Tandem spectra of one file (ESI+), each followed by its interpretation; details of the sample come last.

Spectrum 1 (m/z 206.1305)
79.054 (44, C6H7+), 81.070 (108, C6H9+), 83.049 (31, C5H7O+), 83.086 (110, C6H11+), 85.101 (16), 86.060 (80, C4H8NO+), 88.076 (36, C4H10NO+), 93.070 (129, C7H9+), 94.079 (11), 95.085 (119, C7H11+), 97.065 (190, C6H9O+), 100.076 (162, C5H10NO+), 105.034 (12), 105.070 (23), 107.086 (168, C8H11+ loss of C2H10ClNO), 109.101 (87, C8H13+ loss of C2H8ClNO), 111.080 (94, C7H11O+ loss of C3H10ClN), 111.117 (167, C8H15+ loss of C2H6ClNO), 114.091 (132, C6H12NO+ loss of C4H9Cl), 119.852 (10), 122.060 (21), 125.132 (20, C9H17+ loss of CH4ClNO), 128.107 (27, C7H14NO+ loss of C3H7Cl), 128.143 (41, C8H18N+ loss of C2H3ClO), 133.065 (34), 135.117 (401), 152.144 (15), 153.127 (278), 153.959 (10), 162.092 (11), 165.128 (19), 170.154 (152, C10H20NO+ loss of HCl), 178.123 (21), 188.115 (15), 206.131 (999, C10H21ClNO+ precursor)
Interpretation: Tentative composition C10H21ClNO+. tR 5.3 min.

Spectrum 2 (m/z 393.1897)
107.086 (231, C8H11+), 133.101 (207, C10H13+), 157.101 (258, C12H13+), 159.117 (190, C12H15+), 171.117 (277, C13H15+), 183.117 (201, C14H15+), 185.096 (199, C13H13O+), 187.112 (212, C13H15O+), 199.113 (190), 213.091 (198, C14H13O2+), 213.127 (220, C15H17O+), 215.107 (191, C14H15O2+), 217.122 (250, C14H17O2+), 227.107 (211, C15H15O2+), 227.143 (235, C16H19O+), 231.102 (202, C14H15O3+), 231.138 (191, C15H19O2+), 237.128 (182), 241.123 (327, C16H17O2+), 255.138 (403, C17H19O2+), 259.133 (244, C16H19O3+), 269.154 (282, C18H21O2+), 273.115 (204), 273.147 (300), 283.133 (286, C18H19O3+), 287.164 (257, C18H23O3+), 297.148 (289, C19H21O3+ loss of C2H8O4), 301.144 (253, C18H21O4+ loss of C3H8O3), 315.159 (562, C19H23O4+ loss of C2H6O3), 329.175 (227, C20H25O4+ loss of CH2O2 + H2O), 333.170 (304, C19H25O5+ loss of C2H4O2), 343.154 (338, C20H23O5+ loss of CH6O2), 347.185 (301, C20H27O5+ loss of CH2O2), 361.164 (397, C20H25O6+ loss of CH4O), 375.179 (321, C21H27O6+ loss of H2O), 393.190 (999, C21H29O7+ precursor)
Interpretation: C21H29O7+; most likely C21H28O7 as [M+H]+. No structure assigned. tR 5.3 min.

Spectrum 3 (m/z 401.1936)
91.054 (93, C7H7+), 93.070 (88, C7H9+), 95.086 (97, C7H11+), 105.070 (82, C8H9+), 107.086 (90, C8H11+), 109.065 (93, C7H9O+), 109.101 (76, C8H13+), 119.085 (108, C9H11+), 121.101 (88, C9H13+), 123.080 (79, C8H11O+), 133.101 (84, C10H13+), 135.081 (81, C9H11O+), 145.101 (120, C11H13+), 157.101 (100, C12H13+), 161.096 (91, C11H13O+), 171.117 (96, C13H15+), 173.096 (80, C12H13O+), 185.096 (78, C13H13O+), 209.133 (73, C16H17+), 211.148 (75, C16H19+), 235.148 (74, C18H19+), 255.138 (73, C17H19O2+), 267.138 (91, C18H19O2+), 281.117 (79, C18H17O3+), 281.153 (108, C19H21O2+), 295.131 (93, C17H20NaO3+), 295.168 (97, C20H23O2+), 309.148 (90, C20H21O3+ loss of CH9NaO3), 323.163 (88, C21H23O3+ loss of H7NaO3), 337.180 (86), 341.176 (129, C21H25O4+ loss of H5NaO2), 351.158 (93), 355.190 (119), 369.169 (99), 383.186 (172), 401.195 (999, C21H30NaO6+ precursor)
Interpretation: Tentative composition C21H30NaO6+. tR 5.4 min.

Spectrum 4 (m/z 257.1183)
81.070 (29), 93.070 (20), 95.086 (26), 105.070 (17), 107.086 (30), 109.064 (15), 109.101 (39), 119.086 (27), 121.101 (27), 123.081 (21), 123.117 (19), 127.075 (19), 133.101 (19), 137.096 (25), 143.086 (16), 144.993 (999, C3H6NaO3S+), 145.101 (18), 157.101 (27), 165.091 (27), 169.101 (30), 173.096 (24), 183.116 (33), 187.112 (17), 197.096 (34), 197.132 (59), 207.138 (22), 211.111 (25), 211.148 (35), 215.107 (27), 215.143 (23), 225.128 (15), 229.123 (21), 229.159 (18), 239.107 (51), 239.143 (24), 257.118 (928, C11H22NaO3S+ precursor)
Interpretation: Tentative composition C11H22NaO3S+. tR 5.4 min.

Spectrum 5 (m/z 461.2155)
91.054 (999, C7H7+), 93.070 (734, C7H9+), 95.085 (659, C7H11+), 107.085 (634, C8H11+), 109.065 (683, C7H9O+), 109.101 (536, C8H13+), 119.086 (552, C9H11+), 121.101 (749, C9H13+), 123.080 (541, C8H11O+), 131.085 (513, C10H11+), 133.101 (695, C10H13+), 135.080 (518, C9H11O+), 145.101 (536, C11H13+), 157.101 (521, C12H13+), 159.117 (567, C12H15+), 161.096 (581, C11H13O+), 163.075 (518, C10H11O2+), 171.117 (511, C13H15+), 173.096 (717, C12H13O+), 175.075 (490, C11H11O2+), 177.091 (503, C11H13O2+), 189.128 (495, C13H17O+), 199.112 (554, C14H15O+), 209.133 (579, C16H17+), 211.112 (496, C15H15O+), 213.128 (550, C15H17O+), 225.128 (598, C16H17O+), 255.138 (628, C17H19O2+), 309.150 (521, C20H21O3+), 337.179 (569), 369.169 (569, C22H25O5+ loss of CH9NaO3), 383.186 (768, C23H27O5+ loss of H7NaO3), 411.178 (745), 429.193 (884), 443.106 (898), 443.204 (788, C23H32NaO7+ loss of H2O)
Interpretation: Tentative composition C23H34NaO8+. This scan alone may not settle the call. tR 5.5 min.
Structure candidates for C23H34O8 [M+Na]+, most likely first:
ouabagenin, CC12CC(O)C3C(CCC4(O)CC(O)CC(O)C34CO)C1(O)CCC2C1=CC(=O)OC1 0.11
something else 0.89

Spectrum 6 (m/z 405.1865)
81.070 (72, C6H9+), 95.086 (74, C7H11+), 107.085 (72, C8H11+), 119.085 (83, C9H11+), 121.101 (73, C9H13+), 133.101 (87, C10H13+), 145.101 (75, C11H13+), 157.101 (76, C12H13+), 159.117 (79, C12H15+), 161.096 (72, C11H13O+), 169.100 (74), 171.117 (82, C13H15+), 199.112 (76, C14H15O+), 211.148 (69, C16H19+), 225.127 (113), 239.143 (74, C17H19O+), 253.123 (84, C17H17O2+), 267.138 (127, C18H19O2+), 271.133 (79, C17H19O3+), 281.154 (100, C19H21O2+), 285.148 (124, C18H21O3+), 295.133 (86, C19H19O3+), 295.169 (73), 299.164 (83, C19H23O3+), 313.143 (106, C19H21O4+ loss of CH9NaO3), 313.180 (90, C20H25O3+ loss of H5NaO4), 327.159 (139, C20H23O4+ loss of H7NaO3), 327.196 (102), 345.170 (97, C20H25O5+ loss of H5NaO2), 355.151 (84), 355.193 (90), 359.181 (71), 373.164 (141), 387.175 (112), 387.222 (76), 405.189 (999, C20H30NaO7+ precursor)
Interpretation: Tentative composition C20H30NaO7+. This scan alone may not settle the call. tR 5.5 min.

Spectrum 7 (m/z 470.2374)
91.054 (77, C7H7+), 95.086 (67, C7H11+), 107.085 (64, C8H11+), 119.086 (66, C9H11+), 133.101 (51, C10H13+), 157.101 (62, C12H13+), 167.071 (60, C9H11O3+), 171.138 (999, C10H19O2+), 173.096 (55, C12H13O+), 187.111 (58, C13H15O+), 199.111 (55, C14H15O+), 241.122 (68, C16H17O2+), 255.138 (99, C17H19O2+), 259.132 (52, C16H19O3+), 273.149 (63, C17H21O3+), 283.133 (91), 283.168 (54), 287.130 (50), 287.165 (53, C18H23O3+), 297.149 (54), 301.143 (74), 315.160 (86), 329.139 (83), 333.170 (58, C19H25O5+), 343.154 (124, C20H23O5+), 357.169 (61, C21H25O5+), 357.208 (60), 361.165 (78, C20H25O6+), 375.181 (108, C21H27O6+ loss of C2H9NO3), 379.176 (57, C20H27O7+ loss of C3H9NO2), 393.192 (69, C21H29O7+ loss of C2H7NO2), 403.173 (114), 421.183 (107), 429.188 (60), 435.196 (66), 435.243 (50)
Interpretation: Tentative composition C23H36NO9+. Another ion of the same compound would help confirm this. tR 5.5 min.

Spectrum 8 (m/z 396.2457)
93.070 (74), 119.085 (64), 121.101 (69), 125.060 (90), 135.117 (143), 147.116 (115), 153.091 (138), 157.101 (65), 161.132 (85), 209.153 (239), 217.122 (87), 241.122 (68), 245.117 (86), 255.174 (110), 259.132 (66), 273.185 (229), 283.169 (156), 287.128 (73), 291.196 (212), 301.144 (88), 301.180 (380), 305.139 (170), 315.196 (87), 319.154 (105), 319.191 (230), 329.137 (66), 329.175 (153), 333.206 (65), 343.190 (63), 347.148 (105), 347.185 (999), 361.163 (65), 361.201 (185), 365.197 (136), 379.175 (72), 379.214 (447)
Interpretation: Fragments with one fitting formula: 161.132 C12H17+, 157.101 C12H13+, 147.116 C11H15+, 135.117 C10H15+, 125.060 C7H9O2+, 121.101 C9H13+, 119.085 C9H11+, 93.070 C7H9+. tR 5.5 min.

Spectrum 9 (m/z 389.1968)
91.054 (102, C7H7+), 95.085 (115, C7H11+), 107.086 (111, C8H11+), 119.086 (131, C9H11+), 135.080 (99, C9H11O+), 145.101 (131, C11H13+), 157.101 (123, C12H13+), 159.116 (108, C12H15+), 169.101 (112, C13H13+), 171.117 (133, C13H15+), 173.097 (128, C12H13O+), 195.117 (112, C15H15+), 197.096 (99, C14H13O+), 199.112 (139, C14H15O+), 209.133 (127, C16H17+), 215.107 (97, C14H15O2+), 223.112 (107, C16H15O+), 223.149 (124), 241.123 (113, C16H17O2+), 251.143 (163, C18H19O+), 255.138 (157, C17H19O2+), 269.118 (107, C17H17O3+), 269.153 (182, C18H21O2+), 279.138 (127, C19H19O2+), 283.169 (185, C19H23O2+), 293.153 (106, C20H21O2+ loss of C2H8O4), 297.148 (138, C19H21O3+ loss of C3H8O3), 297.185 (128, C20H25O2+ loss of C2H4O4), 311.164 (185, C20H23O3+ loss of C2H6O3), 315.159 (112, C19H23O4+ loss of C3H6O2), 329.174 (182, C20H25O4+ loss of C2H4O2), 339.161 (127), 343.190 (103, C21H27O4+ loss of CH2O2), 357.169 (227, C21H25O5+ loss of CH4O), 371.185 (190, C22H27O5+ loss of H2O), 389.194 (999, C22H29O6+ precursor)
Interpretation: Tentative composition C22H29O6+. tR 5.5 min.

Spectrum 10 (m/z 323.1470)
95.086 (41, C7H11+), 105.070 (30, C8H9+), 107.085 (32, C8H11+), 119.086 (50, C9H11+), 121.101 (43, C9H13+), 123.080 (27, C8H11O+), 131.085 (26, C10H11+), 133.101 (41, C10H13+), 135.081 (30, C9H11O+), 145.101 (36, C11H13+), 147.080 (27, C10H11O+), 147.117 (26, C11H15+), 157.101 (33, C12H13+), 159.117 (46, C12H15+), 161.096 (33, C11H13O+), 171.117 (42, C13H15+), 175.112 (38, C12H15O+), 185.133 (29, C14H17+), 187.111 (29, C13H15O+), 189.091 (28, C12H13O2+), 189.127 (33, C13H17O+), 199.148 (32), 203.107 (49, C13H15O2+), 203.143 (37, C14H19O+), 217.122 (37, C14H17O2+), 217.158 (38), 231.138 (38, C15H19O2+ loss of H5NaO4), 245.117 (30, C15H17O3+ loss of H7NaO3), 245.154 (135), 251.125 (167, C12H20NaO4+ loss of C3H4O2), 259.170 (36), 263.164 (129), 273.148 (30), 291.159 (44), 305.174 (55), 323.147 (999, C15H24NaO6+ precursor)
Interpretation: C15H24NaO6+; most likely C15H24O6 as [M+Na]+. No structure assigned. This scan alone may not settle the call. tR 5.6 min.

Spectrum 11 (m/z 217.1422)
79.054 (66, C6H7+), 81.070 (63, C6H9+), 83.049 (24), 83.086 (179, C6H11+), 93.070 (69, C7H9+), 97.101 (619, C7H13+), 105.070 (23), 107.085 (281, C8H11+), 111.044 (23), 111.080 (28), 117.070 (22), 119.086 (27), 125.096 (999, C8H13O+ loss of C3H8O3), 131.085 (24), 133.101 (23), 135.080 (217, C9H11O+ loss of C2H10O3), 143.086 (33), 143.107 (25), 145.101 (21), 153.091 (162, C9H13O2+ loss of C2H8O2), 156.093 (21), 157.101 (126), 157.122 (74, C9H17O2+ loss of C2H4O2), 159.117 (29), 161.096 (25), 171.101 (39), 171.117 (91), 173.132 (27), 175.076 (26), 175.111 (44), 185.096 (51), 189.091 (20), 189.127 (30), 199.112 (32), 199.148 (26), 203.128 (498, C10H19O4+ loss of CH2)
Interpretation: [M+H]+ of C11H20O4; best candidate, uncertain: Dimethyl azelate, COC(=O)CCCCCCCC(=O)OC. Likely class: Fatty Acyls. tR 5.6 min.
Structure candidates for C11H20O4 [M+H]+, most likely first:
Dimethyl azelate, COC(=O)CCCCCCCC(=O)OC 0.70
10-Methoxy-10-oxodecanoic acid, COC(=O)CCCCCCCCC(=O)O 0.04
something else 0.26

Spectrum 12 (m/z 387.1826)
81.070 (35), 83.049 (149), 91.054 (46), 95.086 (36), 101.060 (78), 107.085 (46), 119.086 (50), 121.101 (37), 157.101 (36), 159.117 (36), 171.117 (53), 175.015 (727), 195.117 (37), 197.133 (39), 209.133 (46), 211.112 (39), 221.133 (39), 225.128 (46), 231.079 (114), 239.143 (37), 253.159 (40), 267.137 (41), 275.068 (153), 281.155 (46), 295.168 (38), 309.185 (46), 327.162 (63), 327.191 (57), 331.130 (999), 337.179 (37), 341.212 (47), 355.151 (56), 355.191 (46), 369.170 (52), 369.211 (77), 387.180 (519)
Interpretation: Fragments with one fitting formula: 171.117 C13H15+, 119.086 C9H11+, 101.060 C5H9O2+, 83.049 C5H7O+. tR 5.6 min.

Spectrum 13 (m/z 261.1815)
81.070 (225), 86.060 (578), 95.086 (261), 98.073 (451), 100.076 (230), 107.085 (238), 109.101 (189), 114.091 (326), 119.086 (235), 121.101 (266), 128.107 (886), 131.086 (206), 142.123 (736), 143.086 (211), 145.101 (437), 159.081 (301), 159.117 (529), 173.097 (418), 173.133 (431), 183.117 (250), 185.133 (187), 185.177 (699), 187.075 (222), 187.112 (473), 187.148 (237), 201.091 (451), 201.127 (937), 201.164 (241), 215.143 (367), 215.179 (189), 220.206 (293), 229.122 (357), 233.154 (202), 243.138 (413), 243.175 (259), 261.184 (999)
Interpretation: Fragments with one fitting formula: 142.123 C8H16NO+, 128.107 C7H14NO+, 121.101 C9H13+, 114.091 C6H12NO+, 109.101 C8H13+, 107.085 C8H11+, 100.076 C5H10NO+, 95.086 C7H11+, 86.060 C4H8NO+, 81.070 C6H9+. tR 5.6 min.

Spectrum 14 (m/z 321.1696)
83.049 (306, C5H7O+), 95.086 (397, C7H11+), 107.086 (409, C8H11+), 109.101 (375, C8H13+), 119.086 (530, C9H11+), 121.101 (347, C9H13+), 123.081 (373, C8H11O+), 133.101 (549, C10H13+), 145.101 (369, C11H13+), 147.116 (361, C11H15+), 159.117 (485, C12H15+), 171.117 (304, C13H15+), 173.096 (414, C12H13O+), 173.133 (494, C13H17+), 183.117 (316, C14H15+), 187.112 (318, C13H15O+), 197.133 (299, C15H17+), 201.091 (274, C13H13O2+), 201.127 (570, C14H17O+), 205.122 (299, C13H17O2+), 215.107 (280, C14H15O2+), 215.143 (368, C15H19O+), 219.137 (314, C14H19O2+), 229.122 (425, C15H17O2+ loss of C3H8O3), 243.138 (561, C16H19O2+ loss of C2H6O3), 247.132 (285, C15H19O3+ loss of C3H6O2), 257.190 (299), 261.149 (577, C16H21O3+ loss of C2H4O2), 271.134 (279, C17H19O3+ loss of CH6O2), 275.168 (343), 275.201 (482), 285.185 (367), 289.143 (453, C17H21O4+ loss of CH4O), 303.159 (457, C18H23O4+ loss of H2O), 303.195 (669), 321.169 (999, C18H25O5+ precursor)
Interpretation: C18H25O5+; most likely C18H24O5 as [M+H]+. No structure assigned. tR 5.7 min.

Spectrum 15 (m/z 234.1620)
79.054 (26, C6H7+), 81.070 (142, C6H9+), 83.049 (19, C5H7O+), 83.086 (379, C6H11+), 85.065 (29, C5H9O+), 85.101 (14), 86.060 (64, C4H8NO+), 86.097 (17, C5H12N+), 88.076 (35, C4H10NO+), 93.070 (71, C7H9+), 95.085 (118, C7H11+), 97.065 (115, C6H9O+), 97.101 (279, C7H13+), 99.080 (12), 100.076 (132, C5H10NO+), 100.112 (10), 102.092 (16, C5H12NO+), 107.086 (141, C8H11+), 109.101 (61, C8H13+), 111.080 (108, C7H11O+), 111.117 (20, C8H15+), 114.091 (123, C6H12NO+), 121.101 (123, C9H13+), 123.117 (35, C9H15+), 125.096 (75, C8H13O+), 128.107 (68, C7H14NO+), 135.117 (42), 137.132 (20, C10H17+ loss of C2H8ClNO), 139.112 (27), 139.148 (30, C10H19+ loss of C2H6ClNO), 142.123 (32, C8H16NO+ loss of C4H9Cl), 156.175 (29, C10H22N+ loss of C2H3ClO), 163.148 (365), 181.159 (189), 198.185 (197, C12H24NO+ loss of HCl), 234.162 (999, C12H25ClNO+ precursor)
Interpretation: [M+H]+ of C12H24ClNO; a weak lead is 12-chlorododecanamide, NC(=O)CCCCCCCCCCCCl or something close to it. tR 5.7 min.
Structure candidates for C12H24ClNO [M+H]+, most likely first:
12-chlorododecanamide, NC(=O)CCCCCCCCCCCCl 0.68
something else 0.32

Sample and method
Source given for the study: environmental samples
Mass spectrometer: Q Exactive
Sample: material: dissolved organic matter from seawater (PPL extract); setting: Station M; extract: solid phase extraction (PPL), methanol; method: C18 reverse phase, Q Exactive, positive ESI
Project: Lab ETNP 2017 and 2018
